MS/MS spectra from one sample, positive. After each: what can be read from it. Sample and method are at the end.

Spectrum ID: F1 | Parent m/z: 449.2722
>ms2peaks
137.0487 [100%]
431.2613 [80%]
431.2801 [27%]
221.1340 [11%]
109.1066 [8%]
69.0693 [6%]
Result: Neutral losses: H2O to 431.2613. Low-mass fragments fit 69.0693 C5H9+. No formula scored well. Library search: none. tR 22.0 min.

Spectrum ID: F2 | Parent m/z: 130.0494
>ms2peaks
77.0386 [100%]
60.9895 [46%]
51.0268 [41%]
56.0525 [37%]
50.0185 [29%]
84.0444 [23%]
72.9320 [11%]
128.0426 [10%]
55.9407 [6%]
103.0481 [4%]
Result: Neutral losses: CH2O2 to 84.0444. Ion formula C5H8NO3+; adduct and structure open. Some main peaks are unassigned, so the spectrum may be mixed. tR 22.0 min.

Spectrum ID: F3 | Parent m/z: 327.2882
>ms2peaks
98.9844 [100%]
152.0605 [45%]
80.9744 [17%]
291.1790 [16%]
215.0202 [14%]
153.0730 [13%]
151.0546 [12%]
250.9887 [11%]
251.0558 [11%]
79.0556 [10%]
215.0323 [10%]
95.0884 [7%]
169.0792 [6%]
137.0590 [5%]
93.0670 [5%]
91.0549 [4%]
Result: Ion formula probably C20H39O3+. This ion alone may not settle the call. Some main peaks are unassigned, so the spectrum may be mixed. tR 22.1 min.

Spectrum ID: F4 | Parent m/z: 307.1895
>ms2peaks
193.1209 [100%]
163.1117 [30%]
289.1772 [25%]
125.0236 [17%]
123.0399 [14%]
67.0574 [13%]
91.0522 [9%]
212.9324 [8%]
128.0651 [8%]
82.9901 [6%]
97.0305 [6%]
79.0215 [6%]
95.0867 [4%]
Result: Ion formula probably C18H27O4+. This scan alone may not settle the call. tR 22.2 min.

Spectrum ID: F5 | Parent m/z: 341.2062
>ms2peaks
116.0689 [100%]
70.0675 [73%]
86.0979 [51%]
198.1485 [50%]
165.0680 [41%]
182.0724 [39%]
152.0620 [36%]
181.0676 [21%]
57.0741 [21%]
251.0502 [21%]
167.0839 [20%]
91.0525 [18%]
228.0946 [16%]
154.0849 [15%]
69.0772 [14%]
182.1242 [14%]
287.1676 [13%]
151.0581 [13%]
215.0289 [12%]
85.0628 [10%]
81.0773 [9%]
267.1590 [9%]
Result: Ion C17H29N2O5+, likely [M+H]+ of C17H28N2O5; structure open. tR 22.2 min.

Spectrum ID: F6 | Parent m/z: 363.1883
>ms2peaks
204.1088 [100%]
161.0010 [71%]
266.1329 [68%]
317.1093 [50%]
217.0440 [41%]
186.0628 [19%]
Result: Ion formula probably C17H28N2NaO5+. This ion alone may not settle the call. tR 22.2 min.

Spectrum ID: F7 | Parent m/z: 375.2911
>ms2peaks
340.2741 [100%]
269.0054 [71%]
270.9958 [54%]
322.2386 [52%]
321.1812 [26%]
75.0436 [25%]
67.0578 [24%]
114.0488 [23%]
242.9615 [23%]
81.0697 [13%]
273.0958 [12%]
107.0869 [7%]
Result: Low-mass fragments fit 81.0697 C6H9+, 75.0436 C3H7O2+. No formula scored well. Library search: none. tR 22.2 min.

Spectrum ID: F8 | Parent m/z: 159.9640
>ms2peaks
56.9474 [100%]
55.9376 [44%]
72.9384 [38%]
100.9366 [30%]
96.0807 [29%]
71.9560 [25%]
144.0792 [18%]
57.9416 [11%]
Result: Likely inorganic or metal-containing ion. tR 22.2 min.

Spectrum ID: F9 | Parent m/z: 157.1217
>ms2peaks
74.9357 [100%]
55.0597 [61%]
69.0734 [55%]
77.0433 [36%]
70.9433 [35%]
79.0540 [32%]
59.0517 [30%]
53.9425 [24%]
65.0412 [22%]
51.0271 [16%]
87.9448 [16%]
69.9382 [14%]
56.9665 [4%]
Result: Ion formula probably C9H17O2+. Some main peaks are unassigned, so the spectrum may be mixed. tR 22.2 min.

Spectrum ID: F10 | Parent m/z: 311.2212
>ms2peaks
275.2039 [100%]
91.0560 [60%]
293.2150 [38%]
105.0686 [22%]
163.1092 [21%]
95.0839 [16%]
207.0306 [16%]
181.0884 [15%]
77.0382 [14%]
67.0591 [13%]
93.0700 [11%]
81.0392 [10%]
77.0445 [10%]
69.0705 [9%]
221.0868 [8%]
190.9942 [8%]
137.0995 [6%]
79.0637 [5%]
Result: Ion C18H31O4+, likely [M+H]+ of C18H30O4; structure open. tR 22.2 min.

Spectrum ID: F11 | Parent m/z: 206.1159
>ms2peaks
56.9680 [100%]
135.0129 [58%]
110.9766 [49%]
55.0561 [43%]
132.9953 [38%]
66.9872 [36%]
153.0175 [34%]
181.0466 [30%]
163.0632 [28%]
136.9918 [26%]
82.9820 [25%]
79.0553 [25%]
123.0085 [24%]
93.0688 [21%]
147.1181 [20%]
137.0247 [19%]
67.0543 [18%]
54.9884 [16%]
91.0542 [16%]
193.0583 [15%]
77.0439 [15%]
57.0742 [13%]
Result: Low-mass fragments fit 91.0542 C7H7+, 79.0553 C6H7+, 67.0543 C5H7+. Commonly read as 91.0542 (benzyl or tropylium), though other structures fit. No formula scored well. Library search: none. tR 22.3 min.

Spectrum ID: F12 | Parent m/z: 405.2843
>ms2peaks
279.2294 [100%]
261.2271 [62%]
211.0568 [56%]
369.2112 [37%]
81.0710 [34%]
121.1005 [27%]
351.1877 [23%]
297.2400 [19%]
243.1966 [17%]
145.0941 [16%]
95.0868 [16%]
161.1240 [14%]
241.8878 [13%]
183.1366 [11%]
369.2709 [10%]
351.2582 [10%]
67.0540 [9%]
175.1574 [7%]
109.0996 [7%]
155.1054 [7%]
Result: Low-mass fragments fit 81.0710 C6H9+, 67.0540 C5H7+. No formula scored well. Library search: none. tR 22.3 min.

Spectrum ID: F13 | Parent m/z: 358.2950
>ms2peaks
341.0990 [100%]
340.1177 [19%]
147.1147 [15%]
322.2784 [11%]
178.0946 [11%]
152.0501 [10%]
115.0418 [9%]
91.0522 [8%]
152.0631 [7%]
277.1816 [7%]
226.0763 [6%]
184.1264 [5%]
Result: Ion formula probably C20H40NO4+. This scan alone may not settle the call. Some main peaks are unassigned, so the spectrum may be mixed. tR 22.3 min.

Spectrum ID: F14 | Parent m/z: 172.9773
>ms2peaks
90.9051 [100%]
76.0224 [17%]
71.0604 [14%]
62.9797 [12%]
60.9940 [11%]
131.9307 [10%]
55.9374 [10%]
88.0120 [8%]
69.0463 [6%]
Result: Likely inorganic or metal-containing ion. tR 22.4 min.

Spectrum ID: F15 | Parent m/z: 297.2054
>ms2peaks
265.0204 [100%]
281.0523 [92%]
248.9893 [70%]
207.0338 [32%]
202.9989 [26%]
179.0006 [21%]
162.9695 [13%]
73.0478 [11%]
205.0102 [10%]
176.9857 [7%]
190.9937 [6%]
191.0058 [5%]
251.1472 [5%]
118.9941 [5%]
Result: Likely siloxane background ion. tR 22.4 min.

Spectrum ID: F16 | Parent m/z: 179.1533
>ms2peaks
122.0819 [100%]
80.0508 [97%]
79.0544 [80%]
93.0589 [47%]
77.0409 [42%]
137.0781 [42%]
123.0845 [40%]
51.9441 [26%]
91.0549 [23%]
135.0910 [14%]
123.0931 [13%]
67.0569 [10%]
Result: Low-mass fragments fit 122.0819 C4H12NO3+, 91.0549 C7H7+, 79.0544 C6H7+. Commonly read as 91.0549 (benzyl or tropylium), though other structures fit. No formula scored well. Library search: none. tR 22.4 min.

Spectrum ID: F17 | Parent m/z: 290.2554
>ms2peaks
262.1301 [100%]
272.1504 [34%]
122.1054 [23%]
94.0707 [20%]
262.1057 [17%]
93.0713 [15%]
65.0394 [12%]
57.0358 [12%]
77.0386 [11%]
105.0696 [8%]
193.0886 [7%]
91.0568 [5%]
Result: Low-mass fragments fit 77.0386 C6H5+, 65.0394 C5H5+. No formula scored well. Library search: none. tR 22.5 min.

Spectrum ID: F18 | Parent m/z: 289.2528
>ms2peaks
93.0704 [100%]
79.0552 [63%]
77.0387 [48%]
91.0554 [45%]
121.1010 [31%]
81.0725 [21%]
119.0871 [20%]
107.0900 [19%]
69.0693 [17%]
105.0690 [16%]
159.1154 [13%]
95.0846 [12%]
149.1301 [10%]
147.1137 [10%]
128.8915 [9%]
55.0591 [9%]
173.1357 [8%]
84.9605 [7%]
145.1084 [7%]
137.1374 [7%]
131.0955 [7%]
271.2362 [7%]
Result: Ion formula C20H33O+; adduct and structure open. This scan alone may not settle the call. tR 22.5 min.

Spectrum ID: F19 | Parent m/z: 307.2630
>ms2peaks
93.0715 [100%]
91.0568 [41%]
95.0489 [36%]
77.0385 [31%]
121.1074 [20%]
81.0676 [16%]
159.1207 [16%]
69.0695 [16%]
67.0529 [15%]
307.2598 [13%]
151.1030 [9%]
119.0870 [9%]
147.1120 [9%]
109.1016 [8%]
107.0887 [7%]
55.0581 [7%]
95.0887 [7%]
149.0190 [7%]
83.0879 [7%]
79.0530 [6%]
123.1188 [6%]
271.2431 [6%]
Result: Ion formula C20H35O2+; adduct and structure open. This ion alone may not settle the call. Some main peaks are unassigned, so the spectrum may be mixed. tR 22.5 min.

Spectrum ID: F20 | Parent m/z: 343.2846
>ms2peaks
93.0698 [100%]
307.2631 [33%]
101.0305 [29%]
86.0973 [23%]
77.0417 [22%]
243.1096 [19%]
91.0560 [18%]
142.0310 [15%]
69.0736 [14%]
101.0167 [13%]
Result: Neutral losses: 2 H2O to 307.2631. Low-mass fragments fit 93.0698 C7H9+, 86.0973 C5H12N+. Commonly read as 86.0973 (leucine or isoleucine immonium), though other structures fit. No formula scored well. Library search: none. tR 22.5 min.

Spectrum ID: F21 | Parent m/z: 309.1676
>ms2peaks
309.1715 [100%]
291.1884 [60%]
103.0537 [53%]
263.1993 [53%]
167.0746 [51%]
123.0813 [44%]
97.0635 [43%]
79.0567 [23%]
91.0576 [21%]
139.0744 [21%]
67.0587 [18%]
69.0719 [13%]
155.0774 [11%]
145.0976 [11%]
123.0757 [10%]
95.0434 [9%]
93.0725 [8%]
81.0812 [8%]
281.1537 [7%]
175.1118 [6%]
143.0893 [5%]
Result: Low-mass fragments fit 123.0813 C8H11O+, 103.0537 C8H7+. No formula scored well. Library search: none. tR 22.5 min.

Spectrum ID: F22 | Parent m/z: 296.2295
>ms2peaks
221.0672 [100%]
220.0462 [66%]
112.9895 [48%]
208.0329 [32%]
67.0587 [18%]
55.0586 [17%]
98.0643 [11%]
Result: Ion formula C18H31O3+; adduct and structure open. What was isolated is the M+1 isotope of that ion. tR 22.5 min.

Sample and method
Source given for the study: vinegar
Mass spectrometer: Agilent 5977B,  TripleTOF5600
This injection: material: commercial vinegar
Project: Comprehensive Metabolomic Comparison of Five Cereal Vinegars Using Non-Targeted and Chemical Isotope Labeling LC-MS Analysis
Repository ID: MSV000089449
